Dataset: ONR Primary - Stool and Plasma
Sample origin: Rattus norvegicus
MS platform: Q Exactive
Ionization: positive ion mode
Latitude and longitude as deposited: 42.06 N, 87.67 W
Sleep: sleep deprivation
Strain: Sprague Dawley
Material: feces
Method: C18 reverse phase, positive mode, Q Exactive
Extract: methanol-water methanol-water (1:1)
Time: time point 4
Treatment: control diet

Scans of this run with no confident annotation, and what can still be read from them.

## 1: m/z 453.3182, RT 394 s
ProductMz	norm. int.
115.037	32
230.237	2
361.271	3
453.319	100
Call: Likely formula C24H46O6 ([M+Na]+, ion C24H46NaO6+). Confidence 0.72.
Assigned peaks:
m/z 115.037 C3H8NaO3+
m/z 361.271 C21H38NaO3+ (loss of C3H8O3)
m/z 453.319 C24H46NaO6+ precursor

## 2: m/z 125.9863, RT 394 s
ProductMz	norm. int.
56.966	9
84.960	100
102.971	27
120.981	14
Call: Reads as calcium adduct ion (CaC3H4NO2+). Confidence 0.65.

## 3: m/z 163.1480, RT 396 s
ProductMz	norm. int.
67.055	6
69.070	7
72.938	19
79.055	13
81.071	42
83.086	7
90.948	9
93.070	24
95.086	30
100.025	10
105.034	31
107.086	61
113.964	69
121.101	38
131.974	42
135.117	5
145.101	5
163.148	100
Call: The ion is C12H19+. Confidence 0.99.
Assigned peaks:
m/z 67.055 C5H7+ (loss of C7H12)
m/z 69.070 C5H9+ (loss of C7H10)
m/z 79.055 C6H7+ (loss of C6H12)
m/z 81.071 C6H9+ (loss of C6H10)
m/z 83.086 C6H11+ (loss of C6H8)
m/z 93.070 C7H9+ (loss of C5H10)
m/z 95.086 C7H11+ (loss of C5H8)
m/z 107.086 C8H11+ (loss of C4H8)
m/z 121.101 C9H13+ (loss of C3H6)
m/z 135.117 C10H15+ (loss of C2H4)
m/z 163.148 C12H19+ precursor

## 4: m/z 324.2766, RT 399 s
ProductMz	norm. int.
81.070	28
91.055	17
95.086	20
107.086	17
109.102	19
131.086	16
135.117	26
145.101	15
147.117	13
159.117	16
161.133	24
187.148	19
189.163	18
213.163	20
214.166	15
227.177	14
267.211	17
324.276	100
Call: Best ion formula, uncertain: C24H35+. The selected precursor is its M+1 isotope peak. Confidence 0.86.

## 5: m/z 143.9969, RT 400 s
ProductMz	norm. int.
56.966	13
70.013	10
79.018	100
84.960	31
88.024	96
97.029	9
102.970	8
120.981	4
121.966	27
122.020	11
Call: Small ions: 97.029 C5H5O2+, 79.018 C5H3O+. No confident formula. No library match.

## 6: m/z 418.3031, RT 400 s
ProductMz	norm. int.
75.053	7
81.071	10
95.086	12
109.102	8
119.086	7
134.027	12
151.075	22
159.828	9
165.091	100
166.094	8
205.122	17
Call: Best ion formula, uncertain: C26H41O4+. The selected precursor is its M+1 isotope peak. Confidence 0.78.

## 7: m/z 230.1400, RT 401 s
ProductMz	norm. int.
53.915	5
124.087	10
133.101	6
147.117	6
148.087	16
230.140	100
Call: Best ion formula, uncertain: C12H16N5+. Confidence 0.83.
Assigned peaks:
m/z 124.087 C6H10N3+ (loss of C6H6N2)
m/z 148.087 C8H10N3+ (loss of C4H6N2)
m/z 230.140 C12H16N5+ precursor

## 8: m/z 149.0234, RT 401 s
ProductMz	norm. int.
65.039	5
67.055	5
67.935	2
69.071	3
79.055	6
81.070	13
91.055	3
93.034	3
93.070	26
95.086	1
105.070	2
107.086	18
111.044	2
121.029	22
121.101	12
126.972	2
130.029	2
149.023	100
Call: The ion is C8H5O3+.

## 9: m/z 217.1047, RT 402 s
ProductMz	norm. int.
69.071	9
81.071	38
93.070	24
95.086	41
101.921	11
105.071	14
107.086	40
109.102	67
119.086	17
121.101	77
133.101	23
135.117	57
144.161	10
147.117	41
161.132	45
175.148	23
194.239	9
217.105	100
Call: Formula candidates: C14H17S+, score 0.66. Under C14H17S+: assigned ions: 147.117 C11H15+, 135.117 C10H15+, 133.101 C10H13+, 121.101 C9H13+, 119.086 C9H11+, 109.102 C8H13+, 107.086 C8H11+, 105.071 C8H9+, 95.086 C7H11+, 93.070 C7H9+, 81.071 C6H9+, 69.071 C5H9+. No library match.

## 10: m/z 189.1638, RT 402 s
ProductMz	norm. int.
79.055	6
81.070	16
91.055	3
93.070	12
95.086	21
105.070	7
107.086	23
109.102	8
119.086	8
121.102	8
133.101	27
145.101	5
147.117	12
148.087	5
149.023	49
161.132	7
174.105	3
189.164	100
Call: The ion is C14H21+. Confidence 1.00.
Assigned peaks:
m/z 79.055 C6H7+ (loss of C8H14)
m/z 81.070 C6H9+ (loss of C8H12)
m/z 91.055 C7H7+ (loss of C7H14)
m/z 93.070 C7H9+ (loss of C7H12)
m/z 95.086 C7H11+ (loss of C7H10)
m/z 105.070 C8H9+ (loss of C6H12)
m/z 107.086 C8H11+ (loss of C6H10)
m/z 109.102 C8H13+ (loss of C6H8)
m/z 119.086 C9H11+ (loss of C5H10)
m/z 121.102 C9H13+ (loss of C5H8)
m/z 133.101 C10H13+ (loss of C4H8)
m/z 145.101 C11H13+ (loss of C3H8)
m/z 147.117 C11H15+ (loss of C3H6)
m/z 161.132 C12H17+ (loss of C2H4)
m/z 189.164 C14H21+ precursor
Chance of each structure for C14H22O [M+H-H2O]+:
C=C(C)C1CCC2(C)CCC(O)C=C2C1, p=9%
CC1(O)CCC2C=CCC3C(C21)C3(C)C (in silico), p=3%
CC1=CC2(C=CC(C)O2)C(C(C)C)CC1, p=3%
something else, p=85%

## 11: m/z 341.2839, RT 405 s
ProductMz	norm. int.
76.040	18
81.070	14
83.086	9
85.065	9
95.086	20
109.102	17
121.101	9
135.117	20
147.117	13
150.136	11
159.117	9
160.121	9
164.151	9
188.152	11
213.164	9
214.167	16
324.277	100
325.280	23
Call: The ion is C24H37O+. This scan alone may not settle the call. Much of the strong signal is not assigned to this ion.

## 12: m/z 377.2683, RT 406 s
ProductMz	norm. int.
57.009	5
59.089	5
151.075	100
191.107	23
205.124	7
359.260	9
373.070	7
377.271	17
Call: [M+H]+ of C23H36O4; best candidate, uncertain: 9'-Carboxy-gamma-chromanol, Cc1c(O)cc2c(c1C)OC(C)(CCCC(C)CCCC(C)C(=O)O)CC2. Likely class: Benzopyrans. Confidence 0.69.
Assigned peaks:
m/z 151.075 C9H11O2+
m/z 191.107 C12H15O2+ (loss of C11H22O2)
m/z 377.271 C23H37O4+ precursor
Chance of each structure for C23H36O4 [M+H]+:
9'-Carboxy-gamma-chromanol, Cc1c(O)cc2c(c1C)OC(C)(CCCC(C)CCCC(C)C(=O)O)CC2, p=69%
something else, p=31%

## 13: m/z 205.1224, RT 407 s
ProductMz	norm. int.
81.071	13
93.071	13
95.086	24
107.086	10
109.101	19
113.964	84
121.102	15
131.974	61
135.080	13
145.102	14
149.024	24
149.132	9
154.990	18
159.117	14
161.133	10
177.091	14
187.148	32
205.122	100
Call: Best ion formula, uncertain: C13H17O2+. This scan alone may not settle the call.

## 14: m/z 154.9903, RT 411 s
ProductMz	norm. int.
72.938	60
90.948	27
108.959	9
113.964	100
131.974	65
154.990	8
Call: Reads as inorganic or metal-containing ion. Confidence 0.80.

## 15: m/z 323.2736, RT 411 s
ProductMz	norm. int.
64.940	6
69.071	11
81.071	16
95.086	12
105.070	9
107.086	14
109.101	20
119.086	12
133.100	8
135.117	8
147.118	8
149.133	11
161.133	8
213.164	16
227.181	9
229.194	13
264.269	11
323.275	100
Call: Best ion formula, uncertain: C24H35+. Confidence 0.56.
Assigned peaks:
m/z 69.071 C5H9+
m/z 81.071 C6H9+
m/z 95.086 C7H11+
m/z 105.070 C8H9+
m/z 107.086 C8H11+
m/z 109.101 C8H13+
m/z 119.086 C9H11+
m/z 135.117 C10H15+ (loss of C14H20)
m/z 147.118 C11H15+ (loss of C13H20)
m/z 149.133 C11H17+ (loss of C13H18)
m/z 161.133 C12H17+ (loss of C12H18)
m/z 213.164 C16H21+ (loss of C8H14)
m/z 227.181 C17H23+ (loss of C7H12)
m/z 323.275 C24H35+ precursor

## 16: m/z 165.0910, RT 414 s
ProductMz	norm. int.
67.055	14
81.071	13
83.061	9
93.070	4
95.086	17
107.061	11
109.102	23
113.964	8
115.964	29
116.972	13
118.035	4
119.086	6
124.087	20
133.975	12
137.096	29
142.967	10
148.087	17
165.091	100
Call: Losses from the precursor: CO to 137.096, CH2O2 to 119.086. Small ions: 148.087 C8H10N3+, 137.096 C9H13O+, 124.087 C6H10N3+, 119.086 C9H11+, 109.102 C8H13+, 107.061 C6H7N2+, 95.086 C7H11+, 93.070 C7H9+. No confident formula. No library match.

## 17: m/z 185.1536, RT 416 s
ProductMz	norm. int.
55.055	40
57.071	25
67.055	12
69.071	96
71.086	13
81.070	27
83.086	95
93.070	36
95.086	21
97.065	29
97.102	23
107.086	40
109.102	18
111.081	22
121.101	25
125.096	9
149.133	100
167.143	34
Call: Likely delta-Undecalactone, CCCCCCC1CCCC(=O)O1 or a close isomer (C11H20O2, [M+H]+). Confidence 0.80.
Assigned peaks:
m/z 55.055 C4H7+ (loss of C7H14O2)
m/z 57.071 C4H9+ (loss of C7H12O2)
m/z 67.055 C5H7+ (loss of C6H14O2)
m/z 69.071 C5H9+ (loss of C6H12O2)
m/z 71.086 C5H11+ (loss of C6H10O2)
m/z 81.070 C6H9+ (loss of C5H12O2)
m/z 83.086 C6H11+ (loss of C5H10O2)
m/z 93.070 C7H9+ (loss of C4H12O2)
m/z 95.086 C7H11+ (loss of C4H10O2)
m/z 97.065 C6H9O+ (loss of C5H12O)
m/z 97.102 C7H13+ (loss of C4H8O2)
m/z 107.086 C8H11+ (loss of C3H10O2)
m/z 109.102 C8H13+ (loss of C3H8O2)
m/z 111.081 C7H11O+ (loss of C4H10O)
m/z 121.101 C9H13+ (loss of C2H8O2)
m/z 125.096 C8H13O+ (loss of C3H8O)
m/z 149.133 C11H17+ (loss of 2 H2O)
m/z 167.143 C11H19O+ (loss of H2O)
Chance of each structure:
delta-Undecalactone, CCCCCCC1CCCC(=O)O1 as [M+H]+, p=31%
11-hydroxyundecanoic acid, O=C(O)CCCCCCCCCCO as [M+H-H2O]+, p=6%
CCCCCCC1(C)CCC(=O)O1 as [M+H]+, p=4%
something else, p=59%

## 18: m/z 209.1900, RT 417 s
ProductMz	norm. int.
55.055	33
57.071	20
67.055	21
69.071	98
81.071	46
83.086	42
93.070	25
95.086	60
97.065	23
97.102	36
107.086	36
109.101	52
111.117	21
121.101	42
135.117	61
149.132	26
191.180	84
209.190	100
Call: Likely formula C14H26O2 ([M+H-H2O]+, ion C14H25O+). Likely class: Fatty Acyls. Confidence 0.89.
Assigned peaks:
m/z 55.055 C4H7+ (loss of C10H18O)
m/z 57.071 C4H9+ (loss of C10H16O)
m/z 67.055 C5H7+ (loss of C9H18O)
m/z 69.071 C5H9+ (loss of C9H16O)
m/z 81.071 C6H9+ (loss of C8H16O)
m/z 83.086 C6H11+ (loss of C8H14O)
m/z 93.070 C7H9+ (loss of C7H16O)
m/z 95.086 C7H11+ (loss of C7H14O)
m/z 97.065 C6H9O+ (loss of C8H16)
m/z 97.102 C7H13+ (loss of C7H12O)
m/z 107.086 C8H11+ (loss of C6H14O)
m/z 109.101 C8H13+ (loss of C6H12O)
m/z 111.117 C8H15+ (loss of C6H10O)
m/z 121.101 C9H13+ (loss of C5H12O)
m/z 135.117 C10H15+ (loss of C4H10O)
m/z 149.132 C11H17+ (loss of C3H8O)
m/z 191.180 C14H23+ (loss of H2O)
m/z 209.190 C14H25O+ precursor

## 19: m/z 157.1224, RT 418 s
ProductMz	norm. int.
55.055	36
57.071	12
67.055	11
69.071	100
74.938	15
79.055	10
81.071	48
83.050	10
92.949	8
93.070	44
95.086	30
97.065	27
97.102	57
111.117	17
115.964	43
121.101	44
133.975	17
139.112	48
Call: [M+H]+ of C9H16O2; a weak lead is Delta-nonalactone, CCCCC1CCCC(=O)O1 or something close to it. Likely class: Lactones. Confidence 0.50.
Assigned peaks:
m/z 55.055 C4H7+ (loss of C5H10O2)
m/z 57.071 C4H9+ (loss of C5H8O2)
m/z 67.055 C5H7+ (loss of C4H10O2)
m/z 69.071 C5H9+ (loss of C4H8O2)
m/z 79.055 C6H7+ (loss of C3H10O2)
m/z 81.071 C6H9+ (loss of C3H8O2)
m/z 83.050 C5H7O+ (loss of C4H10O)
m/z 93.070 C7H9+ (loss of C2H8O2)
m/z 95.086 C7H11+ (loss of C2H6O2)
m/z 97.065 C6H9O+ (loss of C3H8O)
m/z 97.102 C7H13+ (loss of C2H4O2)
m/z 111.117 C8H15+ (loss of CH2O2)
m/z 121.101 C9H13+ (loss of 2 H2O)
m/z 139.112 C9H15O+ (loss of H2O)
Chance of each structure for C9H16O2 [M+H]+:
Delta-nonalactone, CCCCC1CCCC(=O)O1, p=28%
-Nonanolactone, CCCCCC1CCC(=O)O1, p=14%
3-Methyl-4-octanolide, CCCCC1OC(=O)CC1C, p=5%
4-Hydroxynonenal, CCCCCC(O)C=CC=O, p=3%
something else, p=50%

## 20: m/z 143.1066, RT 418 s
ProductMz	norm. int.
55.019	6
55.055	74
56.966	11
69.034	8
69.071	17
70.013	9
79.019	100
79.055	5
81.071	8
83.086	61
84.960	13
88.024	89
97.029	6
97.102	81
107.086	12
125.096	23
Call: Likely formula C8H14O2 ([M+H]+, ion C8H15O2+). Confidence 0.84.
Assigned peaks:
m/z 55.019 C3H3O+ (loss of C5H12O)
m/z 55.055 C4H7+ (loss of C4H8O2)
m/z 69.034 C4H5O+ (loss of C4H10O)
m/z 69.071 C5H9+ (loss of C3H6O2)
m/z 79.055 C6H7+ (loss of C2H8O2)
m/z 81.071 C6H9+ (loss of C2H6O2)
m/z 83.086 C6H11+ (loss of C2H4O2)
m/z 97.102 C7H13+ (loss of CH2O2)
m/z 107.086 C8H11+ (loss of 2 H2O)
m/z 125.096 C8H13O+ (loss of H2O)

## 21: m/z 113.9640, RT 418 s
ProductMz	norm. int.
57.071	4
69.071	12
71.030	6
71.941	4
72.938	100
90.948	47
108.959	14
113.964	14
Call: Reads as iron adduct ion (FeC2H4NO+). Confidence 0.97.

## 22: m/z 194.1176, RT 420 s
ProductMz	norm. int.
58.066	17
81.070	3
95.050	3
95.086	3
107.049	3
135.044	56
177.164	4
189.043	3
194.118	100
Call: [M]+ of C11H16NO2; best candidate, uncertain: (4-carboxyphenyl)methyl-trimethylazanium, C[N+](C)(C)Cc1ccc(C(=O)O)cc1. Confidence 0.56.
Assigned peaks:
m/z 58.066 C3H8N+ (loss of C8H8O2)
m/z 81.070 C6H9+ (loss of C5H7NO2)
m/z 95.050 C6H7O+ (loss of C5H9NO)
m/z 95.086 C7H11+ (loss of C4H5NO2)
m/z 107.049 C7H7O+ (loss of C4H9NO)
m/z 135.044 C8H7O2+ (loss of C3H9N)
m/z 194.118 C11H16NO2+ precursor
Chance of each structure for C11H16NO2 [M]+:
(4-carboxyphenyl)methyl-trimethylazanium, C[N+](C)(C)Cc1ccc(C(=O)O)cc1, p=56%
(3-carboxyphenyl)methyl-trimethylazanium, C[N+](C)(C)Cc1cccc(C(=O)O)c1, p=6%
something else, p=38%

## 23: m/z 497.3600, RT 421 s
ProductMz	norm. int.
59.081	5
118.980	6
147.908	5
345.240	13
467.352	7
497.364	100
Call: Best ion formula, uncertain: C30H50NaO4+. This scan alone may not settle the call.

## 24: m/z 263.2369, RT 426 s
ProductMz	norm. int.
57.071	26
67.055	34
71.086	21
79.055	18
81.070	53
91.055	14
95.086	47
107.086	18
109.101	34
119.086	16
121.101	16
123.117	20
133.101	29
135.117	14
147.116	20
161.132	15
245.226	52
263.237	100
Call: The ion is C18H31O+. Likely class: Fatty Acyls. Confidence 1.00.
Assigned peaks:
m/z 57.071 C4H9+
m/z 67.055 C5H7+ (loss of C13H24O)
m/z 71.086 C5H11+ (loss of C13H20O)
m/z 79.055 C6H7+ (loss of C12H24O)
m/z 81.070 C6H9+ (loss of C12H22O)
m/z 91.055 C7H7+ (loss of C11H24O)
m/z 95.086 C7H11+ (loss of C11H20O)
m/z 107.086 C8H11+ (loss of C10H20O)
m/z 109.101 C8H13+ (loss of C10H18O)
m/z 119.086 C9H11+ (loss of C9H20O)
m/z 121.101 C9H13+ (loss of C9H18O)
m/z 123.117 C9H15+ (loss of C9H16O)
m/z 133.101 C10H13+ (loss of C8H18O)
m/z 135.117 C10H15+ (loss of C8H16O)
m/z 147.116 C11H15+ (loss of C7H16O)
m/z 161.132 C12H17+ (loss of C6H14O)
m/z 245.226 C18H29+ (loss of H2O)
m/z 263.237 C18H31O+ precursor

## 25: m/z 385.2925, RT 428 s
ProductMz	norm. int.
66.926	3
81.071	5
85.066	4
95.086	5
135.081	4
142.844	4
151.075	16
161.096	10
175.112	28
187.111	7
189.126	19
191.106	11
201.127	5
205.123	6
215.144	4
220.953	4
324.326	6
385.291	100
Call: The ion is C20H42NaO5+. This ion alone may not settle the call.
